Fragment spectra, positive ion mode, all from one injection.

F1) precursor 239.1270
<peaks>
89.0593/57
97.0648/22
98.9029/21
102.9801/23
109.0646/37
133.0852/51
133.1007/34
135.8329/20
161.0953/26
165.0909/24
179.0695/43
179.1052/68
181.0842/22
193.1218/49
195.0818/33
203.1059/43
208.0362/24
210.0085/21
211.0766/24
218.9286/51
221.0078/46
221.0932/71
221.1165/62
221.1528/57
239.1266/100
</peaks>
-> The ion is C13H19O4+. Estimated probability 0.96. tR 0.8 min.
Peaks:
89.0593 C4H9O2+
97.0648 C6H9O+
109.0646 C7H9O+
133.0852 C6H13O3+
133.1007 C10H13+
161.0953 C11H13O+ (loss of C2H6O3)
165.0909 C10H13O2+ (loss of C3H6O2)
179.0695 C10H11O3+ (loss of C3H8O)
179.1052 C11H15O2+ (loss of C2H4O2)
193.1218 C12H17O2+ (loss of CH2O2)
203.1059 C13H15O2+ (loss of 2 H2O)
221.1165 C13H17O3+ (loss of H2O)
239.1266 C13H19O4+ precursor
Candidates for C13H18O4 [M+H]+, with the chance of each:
Marinopyrone A, COc1c(C)c(C=CC(C)CO)oc(=O)c1C (7%)
CC12C=CC3(OO1)C(C)(C)CCC(=O)C3(C)O2 (3%)
something else (90%)

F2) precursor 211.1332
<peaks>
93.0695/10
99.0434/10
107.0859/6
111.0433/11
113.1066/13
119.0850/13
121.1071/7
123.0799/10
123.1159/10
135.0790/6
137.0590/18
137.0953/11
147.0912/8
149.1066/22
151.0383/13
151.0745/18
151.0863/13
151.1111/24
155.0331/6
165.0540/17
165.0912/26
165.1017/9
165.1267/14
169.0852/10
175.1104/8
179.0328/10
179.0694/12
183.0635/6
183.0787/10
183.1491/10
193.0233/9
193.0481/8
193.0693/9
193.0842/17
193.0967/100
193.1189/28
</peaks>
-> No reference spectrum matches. No formula scored well. Neutral losses: CH2O2 to 165.1267, C2H6O to 165.0912, C2H4O2 to 151.1111. Fragments with one fitting formula: 169.0852 C9H13O3+, 165.1267 C11H17O+, 151.1111 C10H15O+, 151.0863 C8H11N2O+, 137.0953 C9H13O+, 123.1159 C9H15+, 123.0799 C8H11O+, 119.0850 C9H11+, 111.0433 C6H7O2+, 99.0434 C5H7O2+, 93.0695 C7H9+. tR 0.8 min.

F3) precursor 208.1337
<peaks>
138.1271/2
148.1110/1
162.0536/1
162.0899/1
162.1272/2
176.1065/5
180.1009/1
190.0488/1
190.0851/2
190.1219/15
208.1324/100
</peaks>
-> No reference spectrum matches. No formula scored well. Neutral losses: CH4O to 176.1065, CH2O2 to 162.1272. Fragments with one fitting formula: 162.1272 C11H16N+, 148.1110 C10H14N+, 138.1271 C9H16N+. tR 2.5 min.

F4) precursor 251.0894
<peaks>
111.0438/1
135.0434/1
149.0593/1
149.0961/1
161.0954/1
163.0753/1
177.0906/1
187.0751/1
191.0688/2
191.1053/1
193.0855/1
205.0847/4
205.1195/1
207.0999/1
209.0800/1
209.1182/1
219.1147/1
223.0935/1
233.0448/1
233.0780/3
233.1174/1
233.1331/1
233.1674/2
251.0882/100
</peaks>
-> Ion formula probably C11H16NaO5+. tR 3.1 min.

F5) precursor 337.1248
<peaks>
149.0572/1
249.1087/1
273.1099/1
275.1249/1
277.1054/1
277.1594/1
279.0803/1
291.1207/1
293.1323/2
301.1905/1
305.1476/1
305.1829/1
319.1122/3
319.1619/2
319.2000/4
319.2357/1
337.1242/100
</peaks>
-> The ion is C15H22NaO7+. A better scan would help confirm this. tR 3.7 min.

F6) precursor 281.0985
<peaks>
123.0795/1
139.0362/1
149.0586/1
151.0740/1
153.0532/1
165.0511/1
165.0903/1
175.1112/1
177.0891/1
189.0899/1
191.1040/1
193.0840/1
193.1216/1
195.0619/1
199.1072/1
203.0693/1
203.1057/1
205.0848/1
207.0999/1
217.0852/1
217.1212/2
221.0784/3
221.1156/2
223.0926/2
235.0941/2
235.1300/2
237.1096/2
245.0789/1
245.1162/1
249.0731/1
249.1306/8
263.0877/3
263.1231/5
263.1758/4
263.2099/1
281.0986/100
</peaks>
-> C12H18NaO6+; most likely C12H18O6 as [M+Na]+. No structure assigned. tR 3.8 min.

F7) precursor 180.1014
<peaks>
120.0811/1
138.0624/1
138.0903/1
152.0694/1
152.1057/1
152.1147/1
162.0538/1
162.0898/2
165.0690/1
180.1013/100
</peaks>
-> C10H14NO2+; most likely C10H13NO2 as [M+H]+. No structure assigned. Estimated probability 0.90. tR 5.3 min.
Peaks:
120.0811 C8H10N+ (loss of C2H4O2)
138.0903 C8H12NO+ (loss of C2H2O)
152.0694 C8H10NO2+ (loss of C2H4)
152.1057 C9H14NO+ (loss of CO)
162.0898 C10H12NO+ (loss of H2O)
180.1013 C10H14NO2+ precursor
Candidates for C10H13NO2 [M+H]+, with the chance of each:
4a-methyl-3,4,5,6-tetrahydro-1H-quinoline-2,7-dione, CC12CCC(=O)C=C1NC(=O)CC2 (14%)
5-acetyl-1-prop-2-enyl-2,3-dihydropyridin-4-one, C=CCN1C=C(C(C)=O)C(=O)CC1 (4%)
something else (82%)

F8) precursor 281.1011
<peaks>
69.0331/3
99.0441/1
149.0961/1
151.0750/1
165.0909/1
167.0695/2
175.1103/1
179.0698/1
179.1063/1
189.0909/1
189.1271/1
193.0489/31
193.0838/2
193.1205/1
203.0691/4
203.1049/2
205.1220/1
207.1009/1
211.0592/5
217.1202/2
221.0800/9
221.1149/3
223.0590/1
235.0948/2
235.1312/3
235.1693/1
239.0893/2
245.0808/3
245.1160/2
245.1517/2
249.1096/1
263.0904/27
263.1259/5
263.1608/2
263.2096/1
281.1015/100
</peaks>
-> C14H17O6+; most likely C14H16O6 as [M+H]+. No structure assigned. Estimated probability 0.78. tR 5.4 min.
Peaks:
69.0331 C4H5O+
165.0909 C10H13O2+
167.0695 C9H11O3+
193.0489 C10H9O4+ (loss of C4H8O2)
203.0691 C12H11O3+ (loss of C2H6O3)
203.1049 C13H15O2+ (loss of CH2O4)
207.1009 C12H15O3+ (loss of C2H2O3)
211.0592 C10H11O5+ (loss of C4H6O)
221.0800 C12H13O4+ (loss of C2H4O2)
223.0590 C11H11O5+ (loss of C3H6O)
235.0948 C13H15O4+ (loss of CH2O2)
245.0808 C14H13O4+ (loss of 2 H2O)
263.0904 C14H15O5+ (loss of H2O)
281.1015 C14H17O6+ precursor

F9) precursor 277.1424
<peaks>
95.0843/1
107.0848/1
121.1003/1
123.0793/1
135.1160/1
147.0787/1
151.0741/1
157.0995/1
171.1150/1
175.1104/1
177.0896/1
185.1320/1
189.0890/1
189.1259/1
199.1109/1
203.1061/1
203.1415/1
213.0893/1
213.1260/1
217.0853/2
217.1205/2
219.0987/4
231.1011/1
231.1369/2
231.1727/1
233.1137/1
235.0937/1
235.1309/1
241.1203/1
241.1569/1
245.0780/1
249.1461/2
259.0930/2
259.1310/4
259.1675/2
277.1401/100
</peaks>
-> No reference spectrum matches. No formula scored well. Neutral losses: H2O to 259.1310, CH2O2 to 231.1369, C2H6O to 231.1011, C2H4O2 to 217.1205. Fragments with one fitting formula: 135.1160 C10H15+, 121.1003 C9H13+, 107.0848 C8H11+. tR 5.6 min.

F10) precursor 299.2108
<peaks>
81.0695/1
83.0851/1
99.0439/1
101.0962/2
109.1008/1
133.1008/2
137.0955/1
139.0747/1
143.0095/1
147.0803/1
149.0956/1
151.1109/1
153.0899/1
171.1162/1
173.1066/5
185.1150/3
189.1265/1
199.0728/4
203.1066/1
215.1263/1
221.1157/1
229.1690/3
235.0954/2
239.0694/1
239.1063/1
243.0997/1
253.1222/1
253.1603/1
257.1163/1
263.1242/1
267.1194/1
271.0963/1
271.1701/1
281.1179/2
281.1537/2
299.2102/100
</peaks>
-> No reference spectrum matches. No formula scored well. Fragments with one fitting formula: 173.1066 C11H13N2+, 171.1162 C13H15+, 151.1109 C10H15O+, 149.0956 C10H13O+, 137.0955 C9H13O+, 133.1008 C10H13+, 109.1008 C8H13+, 99.0439 C5H7O2+, 83.0851 C6H11+, 81.0695 C6H9+. tR 5.7 min.

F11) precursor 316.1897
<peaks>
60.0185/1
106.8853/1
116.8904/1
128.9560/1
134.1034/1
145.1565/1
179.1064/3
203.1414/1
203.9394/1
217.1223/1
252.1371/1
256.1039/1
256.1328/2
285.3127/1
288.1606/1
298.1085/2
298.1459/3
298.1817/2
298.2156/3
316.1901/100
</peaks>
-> Ion formula probably C19H26NO3+. Another ion of the same compound would help confirm this. tR 6.5 min.

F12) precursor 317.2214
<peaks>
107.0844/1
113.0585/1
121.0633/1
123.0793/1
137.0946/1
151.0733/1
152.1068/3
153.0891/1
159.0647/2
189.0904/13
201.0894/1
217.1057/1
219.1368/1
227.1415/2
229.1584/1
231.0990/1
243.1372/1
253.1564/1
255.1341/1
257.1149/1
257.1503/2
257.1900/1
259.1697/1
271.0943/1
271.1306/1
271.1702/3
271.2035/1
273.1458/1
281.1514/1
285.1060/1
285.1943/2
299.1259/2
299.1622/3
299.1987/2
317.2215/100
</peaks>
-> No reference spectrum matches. Tentative formulas, best first: C19H29N2O2+ 0.35. Neutral losses: CH4O to 285.1943. Fragments with one fitting formula: 152.1068 C9H14NO+. tR 6.6 min.

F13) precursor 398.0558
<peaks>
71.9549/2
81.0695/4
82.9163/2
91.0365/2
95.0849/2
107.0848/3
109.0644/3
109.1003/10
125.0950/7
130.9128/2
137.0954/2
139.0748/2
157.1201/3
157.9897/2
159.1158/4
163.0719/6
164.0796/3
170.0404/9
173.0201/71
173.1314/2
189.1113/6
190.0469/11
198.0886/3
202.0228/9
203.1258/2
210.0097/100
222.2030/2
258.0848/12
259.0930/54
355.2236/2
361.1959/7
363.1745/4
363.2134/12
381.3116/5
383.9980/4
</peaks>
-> Likely Fluopyram, O=C(NCCc1ncc(C(F)(F)F)cc1Cl)c1ccccc1C(F)(F)F (C16H11ClF6N2O, [M+H]+). What was isolated is the M+1 isotope of that ion. Estimated probability 0.81. tR 8.7 min.

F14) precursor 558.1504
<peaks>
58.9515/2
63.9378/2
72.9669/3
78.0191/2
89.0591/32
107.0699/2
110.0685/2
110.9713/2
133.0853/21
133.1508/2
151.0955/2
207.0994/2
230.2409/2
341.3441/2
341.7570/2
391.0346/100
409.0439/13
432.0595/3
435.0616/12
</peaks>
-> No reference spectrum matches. No formula scored well. Fragments with one fitting formula: 133.0853 C6H13O3+, 89.0591 C4H9O2+. Possible markers: 133.0853 (polyethylene glycol unit), 89.0591 (polyethylene glycol unit). tR 9.0 min.

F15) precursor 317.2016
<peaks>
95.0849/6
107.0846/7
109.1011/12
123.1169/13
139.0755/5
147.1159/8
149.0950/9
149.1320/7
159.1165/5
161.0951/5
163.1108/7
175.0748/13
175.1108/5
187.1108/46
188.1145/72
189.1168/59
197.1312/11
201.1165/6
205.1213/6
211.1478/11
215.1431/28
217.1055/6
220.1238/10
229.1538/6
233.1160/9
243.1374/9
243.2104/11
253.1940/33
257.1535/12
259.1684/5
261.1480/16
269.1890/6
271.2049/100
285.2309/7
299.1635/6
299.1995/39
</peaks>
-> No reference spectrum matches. No formula scored well. Fragments with one fitting formula: 159.1165 C12H15+, 149.1320 C11H17+, 147.1159 C11H15+, 109.1011 C8H13+, 107.0846 C8H11+, 95.0849 C7H11+. tR 9.2 min.

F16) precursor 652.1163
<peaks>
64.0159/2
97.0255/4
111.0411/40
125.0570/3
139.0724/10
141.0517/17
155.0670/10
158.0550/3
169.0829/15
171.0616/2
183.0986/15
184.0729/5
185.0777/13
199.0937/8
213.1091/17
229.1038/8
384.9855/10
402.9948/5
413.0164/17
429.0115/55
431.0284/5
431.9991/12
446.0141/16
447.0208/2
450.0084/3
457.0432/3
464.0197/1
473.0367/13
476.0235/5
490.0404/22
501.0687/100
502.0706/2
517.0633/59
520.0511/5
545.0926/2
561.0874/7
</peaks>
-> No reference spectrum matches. Tentative formulas, best first: C18H31NNaO23+ 0.10. tR 9.8 min.

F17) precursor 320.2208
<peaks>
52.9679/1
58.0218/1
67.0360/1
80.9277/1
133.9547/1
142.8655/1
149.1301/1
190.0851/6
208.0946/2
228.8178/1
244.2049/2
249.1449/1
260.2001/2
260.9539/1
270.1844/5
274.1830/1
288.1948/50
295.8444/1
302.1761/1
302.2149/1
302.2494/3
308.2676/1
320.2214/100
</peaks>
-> C19H30NO3+; most likely C19H29NO3 as [M+H]+. No structure assigned. Estimated probability 0.82. tR 10.3 min.
Peaks:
190.0851 C11H12NO2+
270.1844 C18H24NO+ (loss of CH6O2)
288.1948 C18H26NO2+ (loss of CH4O)
320.2214 C19H30NO3+ precursor

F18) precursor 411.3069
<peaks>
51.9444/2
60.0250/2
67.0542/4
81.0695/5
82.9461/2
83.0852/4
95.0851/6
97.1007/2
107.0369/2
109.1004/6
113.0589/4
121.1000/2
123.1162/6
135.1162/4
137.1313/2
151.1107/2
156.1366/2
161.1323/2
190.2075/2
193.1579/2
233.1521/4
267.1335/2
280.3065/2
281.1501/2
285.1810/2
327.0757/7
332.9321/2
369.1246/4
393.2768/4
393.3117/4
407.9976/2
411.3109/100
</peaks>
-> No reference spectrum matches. No formula scored well. Fragments with one fitting formula: 161.1323 C12H17+, 151.1107 C10H15O+, 135.1162 C10H15+, 123.1162 C9H15+, 113.0589 C6H9O2+, 109.1004 C8H13+, 97.1007 C7H13+, 95.0851 C7H11+, 83.0852 C6H11+, 81.0695 C6H9+, 67.0542 C5H7+. tR 10.9 min.

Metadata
Source given for the study: environmental samples
Acquired on: LTQ Orbitrap Elite
Material: sea spray aerosol on filter
Dataset: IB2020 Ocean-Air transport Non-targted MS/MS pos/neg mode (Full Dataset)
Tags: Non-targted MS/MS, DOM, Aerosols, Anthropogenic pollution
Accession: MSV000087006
